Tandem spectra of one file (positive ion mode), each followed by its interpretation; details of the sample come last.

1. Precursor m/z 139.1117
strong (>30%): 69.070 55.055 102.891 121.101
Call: Ion C9H15O+, likely [M+H]+ of C9H14O; structure open.
Peak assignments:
- 55.055 C4H7+ loss of C5H8O
- 69.070 C5H9+ loss of C4H6O
- 121.101 C9H13+ loss of H2O
Chance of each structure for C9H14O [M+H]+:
- 42% 2,4-Nonadienal, CCCCC=CC=CC=O
- 11% 2-methylocta-2,4-dienal, CCCC=CC=C(C)C=O
- 47% not listed

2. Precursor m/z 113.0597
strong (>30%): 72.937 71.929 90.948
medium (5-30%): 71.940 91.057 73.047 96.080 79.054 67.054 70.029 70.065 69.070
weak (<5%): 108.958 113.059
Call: Ion C6H9O2+, likely [M+H]+ of C6H8O2; structure open. Much of the strong signal is not assigned to this ion.

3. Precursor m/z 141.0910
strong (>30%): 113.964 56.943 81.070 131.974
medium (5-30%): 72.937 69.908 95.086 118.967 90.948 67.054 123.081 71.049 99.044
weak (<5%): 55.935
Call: Ion C8H13O2+, likely [M+H]+ of C8H12O2; structure open. Much of the strong signal is not assigned to this ion.

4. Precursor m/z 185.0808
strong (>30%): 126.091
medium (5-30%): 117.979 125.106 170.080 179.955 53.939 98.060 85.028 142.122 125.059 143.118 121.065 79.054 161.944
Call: Tentative composition C9H13O4+. This spectrum alone may not be enough to confirm it. Much of the strong signal is not assigned to this ion.

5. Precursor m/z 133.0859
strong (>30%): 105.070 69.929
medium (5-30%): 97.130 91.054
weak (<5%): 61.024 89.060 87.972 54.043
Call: Ion C6H13O3+, likely [M+H]+ of C6H12O3; structure open. Much of the strong signal is not assigned to this ion.

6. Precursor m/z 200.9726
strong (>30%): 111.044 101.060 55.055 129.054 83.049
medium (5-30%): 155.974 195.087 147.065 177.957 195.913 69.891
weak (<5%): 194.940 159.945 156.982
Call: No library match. No formula scored well.

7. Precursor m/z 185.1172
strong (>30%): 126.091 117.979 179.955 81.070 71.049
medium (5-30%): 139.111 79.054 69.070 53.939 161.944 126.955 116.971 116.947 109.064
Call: Composition C10H17O3+; not identified further. Much of the strong signal is not assigned to this ion.

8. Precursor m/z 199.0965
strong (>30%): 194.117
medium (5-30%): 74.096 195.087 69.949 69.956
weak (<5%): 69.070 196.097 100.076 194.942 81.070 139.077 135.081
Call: Tentative composition C10H15O4+. This spectrum alone may not be enough to confirm it. Much of the strong signal is not assigned to this ion.
